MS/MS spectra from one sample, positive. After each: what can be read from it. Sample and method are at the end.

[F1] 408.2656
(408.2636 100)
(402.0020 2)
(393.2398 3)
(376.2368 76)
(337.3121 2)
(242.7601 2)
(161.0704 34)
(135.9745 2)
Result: Assigned ions: 376.2368 C24H30N3O+, 161.0704 C9H9N2O+. C25H34N3O2+; most likely C25H33N3O2 as [M+H]+. No structure assigned. Estimated probability 0.75. It comes off at 4323 s.
Ranked candidates for C25H33N3O2 [M+H]+: Premarineosin A, COC1=CC(c2ccc[nH]2)=NC12OC(C)CC1CCCCCCCc3ccc([nH]3)C12: 21%; COC1=CC(c2ccc[nH]2)=NC1=Cc1ccc(CCCCCCCCCC(C)=O)[nH]1: 6%; CCCCC1CCCCC(O)Cc2cc1c(C=C1N=C(c3ccc[nH]3)C=C1OC)[nH]2 (in silico): 3%; none of these: 70%

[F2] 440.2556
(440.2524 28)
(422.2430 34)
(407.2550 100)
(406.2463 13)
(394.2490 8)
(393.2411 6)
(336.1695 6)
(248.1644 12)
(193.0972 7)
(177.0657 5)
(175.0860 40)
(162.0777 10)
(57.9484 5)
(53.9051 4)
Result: Neutral losses: H2O to 422.2430. Tentative formulas, best first: C25H34N3O4+, score 0.75. The first would be C25H33N3O4 as [M+H]+. Under C25H34N3O4+: fragments: 422.2430 C25H32N3O3+, 394.2490 C24H32N3O2+, 248.1644 C15H22NO2+, 175.0860 C10H11N2O+. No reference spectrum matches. It comes off at 4326 s.

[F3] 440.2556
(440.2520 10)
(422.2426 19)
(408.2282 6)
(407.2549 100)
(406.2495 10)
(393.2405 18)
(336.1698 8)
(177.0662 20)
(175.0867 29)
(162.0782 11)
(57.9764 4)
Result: Neutral losses: H2O to 422.2426. Tentative formulas, best first: C25H34N3O4+, score 0.41. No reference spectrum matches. It comes off at 4317 s.

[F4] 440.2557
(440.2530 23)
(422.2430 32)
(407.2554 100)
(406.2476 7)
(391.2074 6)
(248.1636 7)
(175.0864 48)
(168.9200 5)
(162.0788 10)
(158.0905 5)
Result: Neutral losses: H2O to 422.2430. Ion formula probably C25H34N3O4+. It comes off at 4324 s.

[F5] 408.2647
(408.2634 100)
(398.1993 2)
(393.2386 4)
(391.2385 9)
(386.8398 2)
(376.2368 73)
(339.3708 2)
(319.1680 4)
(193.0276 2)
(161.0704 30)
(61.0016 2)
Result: Neutral losses: NH3 to 391.2385, CH4O to 376.2368. C25H34N3O2+; most likely C25H33N3O2 as [M+H]+. No structure assigned. This scan alone may not settle the call. Estimated probability 0.71. It comes off at 4309 s.
Ranked candidates for C25H33N3O2 [M+H]+: Premarineosin A, COC1=CC(c2ccc[nH]2)=NC12OC(C)CC1CCCCCCCc3ccc([nH]3)C12: 27%; COC1=CC(c2ccc[nH]2)=NC1=Cc1ccc(CCCCCCCCCC(C)=O)[nH]1: 5%; none of these: 68%

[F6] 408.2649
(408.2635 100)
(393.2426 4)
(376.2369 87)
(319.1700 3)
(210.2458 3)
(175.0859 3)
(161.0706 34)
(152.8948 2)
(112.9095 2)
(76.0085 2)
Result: Neutral losses: CH4O to 376.2369. C25H34N3O2+; most likely C25H33N3O2 as [M+H]+. No structure assigned. This scan alone may not settle the call. Estimated probability 0.71. It comes off at 4308 s.
Ranked candidates for C25H33N3O2 [M+H]+: Premarineosin A, COC1=CC(c2ccc[nH]2)=NC12OC(C)CC1CCCCCCCc3ccc([nH]3)C12: 27%; COC1=CC(c2ccc[nH]2)=NC1=Cc1ccc(CCCCCCCCCC(C)=O)[nH]1: 5%; none of these: 68%

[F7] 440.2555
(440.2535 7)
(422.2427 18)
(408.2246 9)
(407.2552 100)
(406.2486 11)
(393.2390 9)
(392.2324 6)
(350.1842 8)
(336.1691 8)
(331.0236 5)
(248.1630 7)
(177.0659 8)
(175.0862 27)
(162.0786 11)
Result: Neutral losses: H2O to 422.2427. Tentative formulas, best first: C25H34N3O4+, score 0.57. The first would be C25H33N3O4 as [M+H]+. Under C25H34N3O4+: assigned ions: 422.2427 C25H32N3O3+, 336.1691 C20H22N3O2+, 175.0862 C10H11N2O+. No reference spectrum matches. It comes off at 4318 s.

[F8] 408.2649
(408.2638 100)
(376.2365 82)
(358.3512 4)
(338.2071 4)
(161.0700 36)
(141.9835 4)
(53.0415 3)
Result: Neutral losses: CH4O to 376.2365. Main product ions: 376.2365 C24H30N3O+, 161.0700 C9H9N2O+. Ion formula probably C25H34N3O2+. Estimated probability 0.65. It comes off at 4306 s.
Ranked candidates for C25H33N3O2 [M+H]+: CCC(O)CC1CCCCCCc2cc1c(C=C1N=C(c3ccc[nH]3)C=C1OC)[nH]2: 13%; none of these: 87%

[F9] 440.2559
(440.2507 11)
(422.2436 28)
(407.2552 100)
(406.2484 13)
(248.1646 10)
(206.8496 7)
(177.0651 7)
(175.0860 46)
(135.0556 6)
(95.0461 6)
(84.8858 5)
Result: Neutral losses: H2O to 422.2436. Peaks explained: 422.2436 C25H32N3O3+, 175.0860 C10H11N2O+. Ion formula probably C25H34N3O4+. It comes off at 4323 s.

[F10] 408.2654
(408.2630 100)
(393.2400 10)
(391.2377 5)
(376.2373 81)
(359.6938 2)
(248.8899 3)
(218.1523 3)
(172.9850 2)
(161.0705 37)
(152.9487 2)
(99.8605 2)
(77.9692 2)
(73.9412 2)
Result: Neutral losses: CH4O to 376.2373. C25H34N3O2+; most likely C25H33N3O2 as [M+H]+. No structure assigned. This scan alone may not settle the call. Estimated probability 0.71. It comes off at 4324 s.
Ranked candidates for C25H33N3O2 [M+H]+: Premarineosin A, COC1=CC(c2ccc[nH]2)=NC12OC(C)CC1CCCCCCCc3ccc([nH]3)C12: 27%; COC1=CC(c2ccc[nH]2)=NC1=Cc1ccc(CCCCCCCCCC(C)=O)[nH]1: 5%; none of these: 68%

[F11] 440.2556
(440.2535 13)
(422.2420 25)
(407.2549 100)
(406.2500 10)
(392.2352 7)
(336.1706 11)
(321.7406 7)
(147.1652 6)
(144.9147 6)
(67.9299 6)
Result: Tentative formulas, best first: C25H34N3O4+, score 0.37. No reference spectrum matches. It comes off at 4312 s.

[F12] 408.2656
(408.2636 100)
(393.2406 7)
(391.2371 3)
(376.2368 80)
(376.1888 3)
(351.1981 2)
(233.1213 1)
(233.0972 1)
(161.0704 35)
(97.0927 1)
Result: Main product ions: 376.2368 C24H30N3O+, 161.0704 C9H9N2O+. C25H34N3O2+; most likely C25H33N3O2 as [M+H]+. No structure assigned. Estimated probability 0.76. It comes off at 4321 s.
Ranked candidates for C25H33N3O2 [M+H]+: Premarineosin A, COC1=CC(c2ccc[nH]2)=NC12OC(C)CC1CCCCCCCc3ccc([nH]3)C12: 21%; COC1=CC(c2ccc[nH]2)=NC1=Cc1ccc(CCCCCCCCCC(C)=O)[nH]1: 6%; CCCCC1CCCCC(O)Cc2cc1c(C=C1N=C(c3ccc[nH]3)C=C1OC)[nH]2 (in silico): 3%; none of these: 70%

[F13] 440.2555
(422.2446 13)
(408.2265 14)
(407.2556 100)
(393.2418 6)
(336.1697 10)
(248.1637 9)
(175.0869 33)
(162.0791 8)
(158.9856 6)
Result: Neutral losses: H2O to 422.2446. Main product ions: 422.2446 C25H32N3O3+, 408.2265 C24H30N3O3+, 175.0869 C10H11N2O+. Ion formula probably C25H34N3O4+. It comes off at 4327 s.

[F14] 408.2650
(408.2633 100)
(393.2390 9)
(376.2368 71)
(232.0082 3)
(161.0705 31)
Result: Neutral losses: CH4O to 376.2368. Main product ions: 376.2368 C24H30N3O+, 161.0705 C9H9N2O+. C25H34N3O2+; most likely C25H33N3O2 as [M+H]+. No structure assigned. Estimated probability 0.76. It comes off at 4311 s.
Ranked candidates for C25H33N3O2 [M+H]+: Premarineosin A, COC1=CC(c2ccc[nH]2)=NC12OC(C)CC1CCCCCCCc3ccc([nH]3)C12: 21%; COC1=CC(c2ccc[nH]2)=NC1=Cc1ccc(CCCCCCCCCC(C)=O)[nH]1: 6%; CCCCC1CCCCC(O)Cc2cc1c(C=C1N=C(c3ccc[nH]3)C=C1OC)[nH]2 (in silico): 3%; none of these: 70%

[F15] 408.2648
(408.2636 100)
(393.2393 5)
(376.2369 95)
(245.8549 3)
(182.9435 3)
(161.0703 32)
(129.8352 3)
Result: Neutral losses: CH4O to 376.2369. C25H34N3O2+; most likely C25H33N3O2 as [M+H]+. No structure assigned. This scan alone may not settle the call. Estimated probability 0.71. It comes off at 4304 s.
Ranked candidates for C25H33N3O2 [M+H]+: Premarineosin A, COC1=CC(c2ccc[nH]2)=NC12OC(C)CC1CCCCCCCc3ccc([nH]3)C12: 27%; COC1=CC(c2ccc[nH]2)=NC1=Cc1ccc(CCCCCCCCCC(C)=O)[nH]1: 5%; none of these: 68%

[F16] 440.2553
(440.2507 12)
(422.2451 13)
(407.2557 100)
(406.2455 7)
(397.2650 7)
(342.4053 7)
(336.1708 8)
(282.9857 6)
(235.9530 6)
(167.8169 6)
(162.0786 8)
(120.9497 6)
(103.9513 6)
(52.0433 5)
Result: Neutral losses: H2O to 422.2451. Tentative formulas, best first: C25H34N3O4+, score 0.36. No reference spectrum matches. It comes off at 4306 s.

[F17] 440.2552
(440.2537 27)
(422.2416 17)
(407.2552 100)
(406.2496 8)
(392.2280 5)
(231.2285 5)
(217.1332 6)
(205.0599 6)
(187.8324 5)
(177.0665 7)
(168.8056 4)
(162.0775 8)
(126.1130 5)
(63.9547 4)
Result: Tentative formulas, best first: C25H34N3O4+, score 0.68. The first would be C25H33N3O4 as [M+H]+. Under C25H34N3O4+: assigned ions: 422.2416 C25H32N3O3+, 177.0665 C9H9N2O2+. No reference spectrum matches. It comes off at 4309 s.

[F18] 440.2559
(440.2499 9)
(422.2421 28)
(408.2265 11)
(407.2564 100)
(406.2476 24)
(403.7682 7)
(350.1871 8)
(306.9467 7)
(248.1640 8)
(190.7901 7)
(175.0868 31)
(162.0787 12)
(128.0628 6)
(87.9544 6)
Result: Assigned ions: 422.2421 C25H32N3O3+, 408.2265 C24H30N3O3+, 248.1640 C15H22NO2+, 175.0868 C10H11N2O+. Ion formula probably C25H34N3O4+. It comes off at 4321 s.

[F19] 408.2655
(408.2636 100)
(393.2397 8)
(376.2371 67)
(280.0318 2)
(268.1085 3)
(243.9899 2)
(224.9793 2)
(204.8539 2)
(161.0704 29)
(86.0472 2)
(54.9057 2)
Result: Neutral losses: CH4O to 376.2371. C25H34N3O2+; most likely C25H33N3O2 as [M+H]+. No structure assigned. This scan alone may not settle the call. Estimated probability 0.71. It comes off at 4319 s.
Ranked candidates for C25H33N3O2 [M+H]+: Premarineosin A, COC1=CC(c2ccc[nH]2)=NC12OC(C)CC1CCCCCCCc3ccc([nH]3)C12: 27%; COC1=CC(c2ccc[nH]2)=NC1=Cc1ccc(CCCCCCCCCC(C)=O)[nH]1: 5%; none of these: 68%

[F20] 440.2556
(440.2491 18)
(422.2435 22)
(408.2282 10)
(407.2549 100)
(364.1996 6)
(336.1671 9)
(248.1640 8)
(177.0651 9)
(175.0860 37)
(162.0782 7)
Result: Neutral losses: H2O to 422.2435. Assigned ions: 422.2435 C25H32N3O3+, 175.0860 C10H11N2O+. Ion formula probably C25H34N3O4+. It comes off at 4329 s.

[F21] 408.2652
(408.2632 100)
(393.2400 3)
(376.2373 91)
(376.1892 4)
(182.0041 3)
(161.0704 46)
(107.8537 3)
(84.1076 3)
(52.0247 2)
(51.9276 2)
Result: Neutral losses: CH4O to 376.2373. Peaks explained: 376.2373 C24H30N3O+, 161.0704 C9H9N2O+. C25H34N3O2+; most likely C25H33N3O2 as [M+H]+. No structure assigned. Estimated probability 0.75. It comes off at 4314 s.
Ranked candidates for C25H33N3O2 [M+H]+: Premarineosin A, COC1=CC(c2ccc[nH]2)=NC12OC(C)CC1CCCCCCCc3ccc([nH]3)C12: 20%; COC1=CC(c2ccc[nH]2)=NC1=Cc1ccc(CCCCCCCCCC(C)=O)[nH]1: 6%; CCCCC1CCCCC(O)Cc2cc1c(C=C1N=C(c3ccc[nH]3)C=C1OC)[nH]2 (in silico): 3%; none of these: 71%

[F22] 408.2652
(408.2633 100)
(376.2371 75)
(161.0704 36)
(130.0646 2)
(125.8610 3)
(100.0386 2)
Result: Neutral losses: CH4O to 376.2371. C25H34N3O2+; most likely C25H33N3O2 as [M+H]+. No structure assigned. This scan alone may not settle the call. Estimated probability 0.71. It comes off at 4327 s.
Ranked candidates for C25H33N3O2 [M+H]+: Premarineosin A, COC1=CC(c2ccc[nH]2)=NC12OC(C)CC1CCCCCCCc3ccc([nH]3)C12: 27%; COC1=CC(c2ccc[nH]2)=NC1=Cc1ccc(CCCCCCCCCC(C)=O)[nH]1: 5%; none of these: 68%

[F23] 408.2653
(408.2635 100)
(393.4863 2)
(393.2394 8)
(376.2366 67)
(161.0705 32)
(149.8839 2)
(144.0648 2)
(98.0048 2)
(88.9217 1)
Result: Neutral losses: CH4O to 376.2366. C25H34N3O2+; most likely C25H33N3O2 as [M+H]+. No structure assigned. This scan alone may not settle the call. Estimated probability 0.71. It comes off at 4315 s.
Ranked candidates for C25H33N3O2 [M+H]+: Premarineosin A, COC1=CC(c2ccc[nH]2)=NC12OC(C)CC1CCCCCCCc3ccc([nH]3)C12: 27%; COC1=CC(c2ccc[nH]2)=NC1=Cc1ccc(CCCCCCCCCC(C)=O)[nH]1: 5%; none of these: 68%

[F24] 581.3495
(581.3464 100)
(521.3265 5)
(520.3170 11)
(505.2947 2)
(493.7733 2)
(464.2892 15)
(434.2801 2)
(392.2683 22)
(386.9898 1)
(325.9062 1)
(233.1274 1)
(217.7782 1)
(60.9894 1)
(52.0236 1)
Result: Neutral losses: C2H4O2 to 521.3265. Tentative formulas, best first: C35H49O7+, score 0.14. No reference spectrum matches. It comes off at 4309 s.

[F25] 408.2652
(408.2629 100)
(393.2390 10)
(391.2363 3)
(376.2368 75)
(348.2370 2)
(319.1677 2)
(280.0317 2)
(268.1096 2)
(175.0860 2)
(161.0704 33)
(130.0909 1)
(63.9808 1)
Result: Neutral losses: CH4O to 376.2368. C25H34N3O2+; most likely C25H33N3O2 as [M+H]+. No structure assigned. This scan alone may not settle the call. Estimated probability 0.71. It comes off at 4318 s.
Ranked candidates for C25H33N3O2 [M+H]+: Premarineosin A, COC1=CC(c2ccc[nH]2)=NC12OC(C)CC1CCCCCCCc3ccc([nH]3)C12: 27%; COC1=CC(c2ccc[nH]2)=NC1=Cc1ccc(CCCCCCCCCC(C)=O)[nH]1: 5%; none of these: 68%

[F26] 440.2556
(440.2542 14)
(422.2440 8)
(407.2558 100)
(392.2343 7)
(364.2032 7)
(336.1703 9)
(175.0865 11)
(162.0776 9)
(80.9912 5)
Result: Peaks explained: 422.2440 C25H32N3O3+, 392.2343 C24H30N3O2+, 336.1703 C20H22N3O2+, 175.0865 C10H11N2O+. Ion formula probably C25H34N3O4+. It comes off at 4314 s.

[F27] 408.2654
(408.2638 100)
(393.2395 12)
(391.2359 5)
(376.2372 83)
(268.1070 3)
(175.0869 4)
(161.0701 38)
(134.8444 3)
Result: Neutral losses: CH4O to 376.2372. C25H34N3O2+; most likely C25H33N3O2 as [M+H]+. No structure assigned. This scan alone may not settle the call. Estimated probability 0.70. It comes off at 4326 s.
Ranked candidates for C25H33N3O2 [M+H]+: Premarineosin A, COC1=CC(c2ccc[nH]2)=NC12OC(C)CC1CCCCCCCc3ccc([nH]3)C12: 27%; COC1=CC(c2ccc[nH]2)=NC1=Cc1ccc(CCCCCCCCCC(C)=O)[nH]1: 5%; none of these: 68%

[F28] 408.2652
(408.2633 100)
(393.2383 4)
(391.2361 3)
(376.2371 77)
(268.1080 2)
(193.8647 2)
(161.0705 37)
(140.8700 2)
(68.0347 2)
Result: Neutral losses: CH4O to 376.2371. C25H34N3O2+; most likely C25H33N3O2 as [M+H]+. No structure assigned. This scan alone may not settle the call. Estimated probability 0.71. It comes off at 4312 s.
Ranked candidates for C25H33N3O2 [M+H]+: Premarineosin A, COC1=CC(c2ccc[nH]2)=NC12OC(C)CC1CCCCCCCc3ccc([nH]3)C12: 27%; COC1=CC(c2ccc[nH]2)=NC1=Cc1ccc(CCCCCCCCCC(C)=O)[nH]1: 5%; none of these: 68%

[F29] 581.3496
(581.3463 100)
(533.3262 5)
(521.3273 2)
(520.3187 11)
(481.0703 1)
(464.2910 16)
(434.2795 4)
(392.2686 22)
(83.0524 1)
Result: Tentative formulas, best first: C35H49O7+, score 0.09. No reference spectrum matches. It comes off at 4304 s.

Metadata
Organism: Streptomyces coelicolor
Mass spectrometer: Diones UltiMate 3000
Preparation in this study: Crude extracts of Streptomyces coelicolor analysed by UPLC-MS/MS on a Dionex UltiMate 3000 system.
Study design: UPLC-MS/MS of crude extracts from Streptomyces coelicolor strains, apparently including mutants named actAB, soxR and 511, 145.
Title: Streptomyces data August 2019
MassIVE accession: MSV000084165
